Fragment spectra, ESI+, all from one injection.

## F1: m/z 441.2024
'145.034': 3748, '149.062': 759, '177.059': 10000, '178.069': 1035, '242.096': 897 C18H12N+ loss of C6H17NO6, '265.115': 1035, '265.155': 7056 C14H21N2O3+ loss of C10H8O3, '266.164': 1541, '269.025': 828, '291.130': 989, '299.106': 1403 C21H15O2+ loss of C3H14N2O4, '352.224': 1058, '391.186': 782 C20H27N2O6+ loss of C4H2, '441.201': 3425 precursor
ID: Likely Diferuloyl putrescine, COc1cc(C=CC(=O)NCCCCNC(=O)C=Cc2ccc(O)c(OC)c2)ccc1O or a close isomer (C24H28N2O6, [M+H]+). Estimated probability 0.75. Retention time: 3.5 min.
Ranked candidates for C24H28N2O6 [M+H]+: Diferuloyl putrescine, COc1cc(C=CC(=O)NCCCCNC(=O)C=Cc2ccc(O)c(OC)c2)ccc1O, p=0.43; COc1ccc(C=CC(=O)NCCCCNC(=O)C=Cc2ccc(OC)c(O)c2)cc1O, p=0.09; not listed, p=0.48

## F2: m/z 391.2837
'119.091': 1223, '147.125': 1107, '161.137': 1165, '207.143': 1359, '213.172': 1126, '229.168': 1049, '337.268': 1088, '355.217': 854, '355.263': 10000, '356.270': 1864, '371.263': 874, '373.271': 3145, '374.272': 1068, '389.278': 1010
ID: Ion C24H39O4+, likely [M+H]+ of C24H38O4; structure open. Retention time: 4.0 min.

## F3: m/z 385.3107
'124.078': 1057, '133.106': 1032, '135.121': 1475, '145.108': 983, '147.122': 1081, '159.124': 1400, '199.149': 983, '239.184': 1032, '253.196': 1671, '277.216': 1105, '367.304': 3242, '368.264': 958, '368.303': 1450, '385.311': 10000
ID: Best ion formula, uncertain: C26H41O2+. Retention time: 4.4 min.

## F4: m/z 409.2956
'133.108': 1221, '135.118': 1272, '145.108': 1425, '147.126': 1399, '159.120': 2036, '192.156': 1171, '199.152': 1018, '336.695': 1018, '337.254': 1705 C24H33O+ loss of H8O4, '343.261': 1603 C23H35O2+ loss of CH6O3, '355.263': 10000 C24H35O2+ loss of 3 H2O, '356.268': 3562, '373.275': 8501 C24H37O3+ loss of 2 H2O, '374.272': 1934
ID: [M+H]+ of C24H40O5; a weak lead is Muricholic acid, CC(CCC(=O)O)C1CCC2C3C(O)C(O)C4CC(O)CCC4(C)C3CCC12C or something close to it. Likely class: Steroids and steroid derivatives. Estimated probability 0.56. Retention time: 4.4 min.
Ranked candidates for C24H40O5 [M+H]+: Muricholic acid, CC(CCC(=O)O)C1CCC2C3C(O)C(O)C4CC(O)CCC4(C)C3CCC12C, p=0.10; not listed, p=0.90

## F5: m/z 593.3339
'164.075': 1230, '180.105': 7280, '181.112': 1456, '303.102': 777 C20H15O3+, '303.173': 10000 C22H23O+, '304.176': 922, '343.167': 4612 C19H23N2O4+, '344.163': 1278, '466.227': 745, '468.252': 2944, '469.263': 906, '555.262': 1052, '591.315': 3689, '593.334': 2476 precursor
ID: Ion C33H45N4O6+, likely [M+H]+ of C33H44N4O6; structure open. Likely class: Tetrapyrroles and derivatives. Estimated probability 0.89. Retention time: 4.7 min.
Ranked candidates for C33H44N4O6 [M+H]+: Urobilinogen, CCC1=C(C)C(Cc2[nH]c(Cc3[nH]c(CC4NC(=O)C(C)=C4CC)c(C)c3CCC(=O)O)c(CCC(=O)O)c2C)NC1=O, p=0.47; CCC1=C(C)C(Cc2[nH]c(Cc3[nH]c(CC4NC(=O)C(CC)=C4C)c(C)c3CCC(=O)O)c(CCC(=O)O)c2C)NC1=O, p=0.05; not listed, p=0.48

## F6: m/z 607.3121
'148.080': 2542, '166.092': 8550, '167.092': 1091, '291.173': 10000, '299.144': 937 C22H19O+, '300.149': 668 C20H18N3+, '357.151': 1117 C24H21O3+, '480.215': 2067, '481.211': 1489, '587.277': 719, '588.282': 1143, '589.277': 783, '605.291': 1053, '607.313': 7588 precursor
ID: Best ion formula, uncertain: C33H43N4O7+. Estimated probability 0.76. Retention time: 4.1 min.

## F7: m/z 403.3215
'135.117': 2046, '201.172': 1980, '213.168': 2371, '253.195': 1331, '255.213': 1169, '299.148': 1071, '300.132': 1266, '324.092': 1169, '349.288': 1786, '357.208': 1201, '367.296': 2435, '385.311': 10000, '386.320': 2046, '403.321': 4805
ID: Composition C26H43O3+; not identified further. Retention time: 4.5 min.

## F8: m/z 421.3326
'98.115': 1038, '129.091': 1079 C7H13O2+, '147.124': 1287, '159.123': 996, '171.105': 789, '204.989': 872, '205.016': 789, '239.177': 1017, '349.288': 851 C26H37+ loss of H8O4, '367.304': 1349, '385.308': 10000 C26H41O2+ loss of 2 H2O, '386.311': 1556, '403.328': 2842, '404.332': 1017
ID: [M+H]+ of C26H44O4; a weak lead is Obeticholic acid, CCC1C(O)C2C3CCC(C(C)CCC(=O)O)C3(C)CCC2C2(C)CCC(O)CC12 or something close to it. Estimated probability 0.58. Retention time: 4.5 min.
Ranked candidates for C26H44O4 [M+H]+: COC(=O)CCC(C)C1CCC2C3C(CCC12C)C1(C)CCC(O)CC1CC3(C)O, p=0.14; Obeticholic acid, CCC1C(O)C2C3CCC(C(C)CCC(=O)O)C3(C)CCC2C2(C)CCC(O)CC12, p=0.14; CCOC(=O)CCC(C)C1CCC2C3C(O)CC4CC(O)CCC4(C)C3CCC12C, p=0.09; CCC1(O)CC2CC(O)CCC2(C)C2CCC3(C)C(C(C)CCC(=O)O)CCC3C21, p=0.09; not listed, p=0.54

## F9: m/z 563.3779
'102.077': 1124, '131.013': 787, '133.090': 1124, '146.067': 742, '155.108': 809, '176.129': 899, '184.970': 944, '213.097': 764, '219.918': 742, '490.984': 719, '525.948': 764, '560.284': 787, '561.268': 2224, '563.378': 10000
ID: Composition C27H56NaO10+; not identified further. This ion alone may not settle the call. Retention time: 4.6 min.

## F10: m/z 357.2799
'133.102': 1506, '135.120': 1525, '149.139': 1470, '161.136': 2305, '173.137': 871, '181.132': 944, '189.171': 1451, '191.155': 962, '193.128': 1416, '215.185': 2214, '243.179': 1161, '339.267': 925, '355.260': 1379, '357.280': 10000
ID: Best ion formula, uncertain: C24H37O2+. Retention time: 4.7 min.

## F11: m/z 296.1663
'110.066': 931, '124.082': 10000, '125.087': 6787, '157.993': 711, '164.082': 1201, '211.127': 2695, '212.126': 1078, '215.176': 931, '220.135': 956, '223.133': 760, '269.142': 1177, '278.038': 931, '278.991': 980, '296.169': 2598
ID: Best ion formula, uncertain: C19H22NO2+. A better scan would help confirm this. Some main peaks are unassigned, so the spectrum may be mixed. Retention time: 3.6 min.

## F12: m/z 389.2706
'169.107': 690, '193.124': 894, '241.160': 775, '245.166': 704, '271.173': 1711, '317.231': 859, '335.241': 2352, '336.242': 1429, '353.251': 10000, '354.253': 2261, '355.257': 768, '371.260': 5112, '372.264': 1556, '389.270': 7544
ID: Composition C24H37O4+; not identified further. A better scan would help confirm this. Retention time: 4.2 min.

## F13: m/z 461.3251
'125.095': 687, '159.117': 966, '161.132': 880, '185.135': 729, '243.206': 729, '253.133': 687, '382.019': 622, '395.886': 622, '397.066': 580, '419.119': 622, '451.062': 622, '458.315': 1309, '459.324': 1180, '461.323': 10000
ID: Best ion formula, uncertain: C28H45O5+. A better scan would help confirm this. Retention time: 4.5 min.

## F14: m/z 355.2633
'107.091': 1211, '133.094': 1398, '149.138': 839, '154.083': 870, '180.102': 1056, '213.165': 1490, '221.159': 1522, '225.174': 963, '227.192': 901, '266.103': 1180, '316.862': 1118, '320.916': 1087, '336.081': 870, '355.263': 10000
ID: Best ion formula, uncertain: C24H35O2+. A better scan would help confirm this. Retention time: 4.0 min.

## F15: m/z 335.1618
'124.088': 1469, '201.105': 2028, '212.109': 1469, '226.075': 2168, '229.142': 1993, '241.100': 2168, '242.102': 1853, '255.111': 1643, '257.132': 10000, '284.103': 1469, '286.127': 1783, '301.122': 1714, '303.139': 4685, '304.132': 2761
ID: Best ion formula, uncertain: C17H23N2O5+. A better scan would help confirm this. Some main peaks are unassigned, so the spectrum may be mixed. Retention time: 3.3 min.

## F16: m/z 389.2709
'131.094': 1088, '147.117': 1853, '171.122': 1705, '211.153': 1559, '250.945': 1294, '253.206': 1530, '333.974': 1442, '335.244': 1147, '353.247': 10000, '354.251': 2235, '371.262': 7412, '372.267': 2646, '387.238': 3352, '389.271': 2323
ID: Best ion formula, uncertain: C24H37O4+. Retention time: 3.6 min.

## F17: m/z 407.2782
'199.150': 906, '243.139': 2598, '271.166': 825, '307.243': 2404 C23H31+ loss of CH8O5, '335.235': 1232 C24H31O+ loss of H8O4, '353.206': 804, '353.246': 10000 C24H33O2+ loss of 3 H2O, '354.252': 2556, '355.249': 835, '371.259': 5742 C24H35O3+ loss of 2 H2O, '372.256': 1508, '389.268': 8423 C24H37O4+ loss of H2O, '390.272': 947, '407.282': 2036 precursor
ID: [M+H]+ of C24H38O5; best candidate, uncertain: 3-alpha-7-beta-12-keto, CC(CCC(=O)O)C1CCC2C3C(O)CC4CC(O)CCC4(C)C3CC(=O)C12C. Likely class: Steroids and steroid derivatives. Estimated probability 0.55. Retention time: 4.3 min.
Ranked candidates for C24H38O5 [M+H]+: 3-alpha-7-beta-12-keto, CC(CCC(=O)O)C1CCC2C3C(O)CC4CC(O)CCC4(C)C3CC(=O)C12C, p=0.55; 3alpha,12beta-Dihydroxy-11-oxo-5beta-cholan-24-oic Acid, CC(CCC(=O)O)C1CCC2C3CCC4CC(O)CCC4(C)C3C(=O)C(O)C12C, p=0.05; CC(CCC(=O)O)C1CC(=O)C2C3CCC4CC(O)CCC4(C)C3CC(O)C12C, p=0.04; not listed, p=0.36

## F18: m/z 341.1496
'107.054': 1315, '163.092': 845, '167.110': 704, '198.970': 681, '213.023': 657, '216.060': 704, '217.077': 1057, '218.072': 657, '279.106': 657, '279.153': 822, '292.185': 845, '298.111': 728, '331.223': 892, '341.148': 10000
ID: Best ion formula, uncertain: C17H22N2NaO4+. A better scan would help confirm this. Retention time: 3.2 min.

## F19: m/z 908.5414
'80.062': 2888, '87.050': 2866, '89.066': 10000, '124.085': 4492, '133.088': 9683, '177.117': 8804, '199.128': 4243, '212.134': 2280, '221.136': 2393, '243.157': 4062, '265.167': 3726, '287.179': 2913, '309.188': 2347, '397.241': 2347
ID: Best ion formula, uncertain: C48H78NO15+. A better scan would help confirm this. Retention time: 4.3 min.

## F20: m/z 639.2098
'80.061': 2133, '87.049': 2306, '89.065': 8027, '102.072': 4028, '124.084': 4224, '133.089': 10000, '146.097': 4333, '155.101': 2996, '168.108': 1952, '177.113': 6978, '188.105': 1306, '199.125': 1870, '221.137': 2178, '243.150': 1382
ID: Fragments with one fitting formula: 146.097 C10H12N+. No confident formula. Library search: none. Retention time: 4.4 min.

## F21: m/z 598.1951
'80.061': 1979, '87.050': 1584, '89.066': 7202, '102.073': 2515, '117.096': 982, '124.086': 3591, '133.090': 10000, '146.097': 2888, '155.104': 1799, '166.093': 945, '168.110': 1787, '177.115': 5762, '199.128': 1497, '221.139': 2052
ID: Fragments with one fitting formula: 146.097 C10H12N+. No confident formula. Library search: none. Retention time: 4.3 min.

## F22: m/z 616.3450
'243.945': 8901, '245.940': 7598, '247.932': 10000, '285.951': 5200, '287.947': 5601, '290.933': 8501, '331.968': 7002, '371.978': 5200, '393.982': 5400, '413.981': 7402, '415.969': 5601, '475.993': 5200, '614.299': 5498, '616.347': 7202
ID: Best ion formula, uncertain: C35H46N5O5+. A better scan would help confirm this. Some main peaks are unassigned, so the spectrum may be mixed. Retention time: 3.8 min.

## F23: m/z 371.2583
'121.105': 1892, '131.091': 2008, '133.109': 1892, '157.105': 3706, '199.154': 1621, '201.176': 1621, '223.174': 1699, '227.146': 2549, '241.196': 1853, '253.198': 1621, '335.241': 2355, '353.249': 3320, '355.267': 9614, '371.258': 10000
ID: Composition C24H35O3+; not identified further. Some main peaks are unassigned, so the spectrum may be mixed. Retention time: 4.5 min.

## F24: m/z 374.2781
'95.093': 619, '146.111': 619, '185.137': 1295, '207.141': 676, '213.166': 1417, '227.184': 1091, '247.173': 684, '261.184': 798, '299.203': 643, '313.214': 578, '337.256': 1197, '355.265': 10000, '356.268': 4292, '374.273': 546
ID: Formula candidates: C22H36N3O2+, score 0.61. Top candidate: [M+H]+ of C22H35N3O2. Under C22H36N3O2+: peaks explained: 299.203 C20H27O2+, 261.184 C17H25O2+. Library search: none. Retention time: 3.9 min.

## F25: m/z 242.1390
'81.076': 1687, '95.094': 637, '107.091': 731, '161.078': 505, '169.075': 651, '170.081': 1368 C8H12NO3+ loss of C4H8O, '173.117': 505 C9H17O3+ loss of C3H3NO, '190.097': 624, '206.117': 1075 C12H16NO2+ loss of 2 H2O, '215.119': 1195, '224.127': 8936 C12H18NO3+ loss of H2O, '233.099': 770, '233.132': 8154, '242.138': 10000 precursor
ID: Ion C12H20NO4+, likely [M+H]+ of C12H19NO4; structure open. Estimated probability 0.79. Retention time: 4.5 min.

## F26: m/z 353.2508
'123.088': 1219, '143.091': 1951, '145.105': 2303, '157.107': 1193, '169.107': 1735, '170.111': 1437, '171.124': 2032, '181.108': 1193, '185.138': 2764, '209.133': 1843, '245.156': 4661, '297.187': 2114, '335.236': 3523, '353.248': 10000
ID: Best ion formula, uncertain: C24H33O2+. A better scan would help confirm this. Retention time: 4.2 min.

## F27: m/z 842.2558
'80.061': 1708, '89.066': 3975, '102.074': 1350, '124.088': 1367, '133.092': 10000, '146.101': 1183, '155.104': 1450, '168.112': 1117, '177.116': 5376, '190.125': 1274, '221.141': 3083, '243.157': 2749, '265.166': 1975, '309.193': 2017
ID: No confident formula. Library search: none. Retention time: 4.3 min.

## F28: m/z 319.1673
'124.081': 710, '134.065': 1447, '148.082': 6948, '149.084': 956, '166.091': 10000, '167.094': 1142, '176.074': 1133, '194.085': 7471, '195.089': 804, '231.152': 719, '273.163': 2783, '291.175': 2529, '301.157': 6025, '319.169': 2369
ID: Composition C17H23N2O4+; not identified further. A better scan would help confirm this. Some main peaks are unassigned, so the spectrum may be mixed. Retention time: 3.2 min.

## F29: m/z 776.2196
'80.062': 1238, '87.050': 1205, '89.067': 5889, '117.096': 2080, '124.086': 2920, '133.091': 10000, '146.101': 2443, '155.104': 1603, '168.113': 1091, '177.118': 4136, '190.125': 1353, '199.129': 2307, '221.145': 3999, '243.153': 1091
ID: Best ion formula, uncertain: C32H42NO21+. A better scan would help confirm this. Some main peaks are unassigned, so the spectrum may be mixed. Retention time: 4.2 min.

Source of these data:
Sample origin: Homo sapiens
Acquired on: impact
Preparation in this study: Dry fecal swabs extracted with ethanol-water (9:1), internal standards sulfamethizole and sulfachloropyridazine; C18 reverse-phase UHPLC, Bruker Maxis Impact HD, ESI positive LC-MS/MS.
Material: feces
Time: day 18
Extract: ethanol-water (9:1)
Method: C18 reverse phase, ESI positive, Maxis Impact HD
Clinical group: healthy
Project: Malawi Legume Study
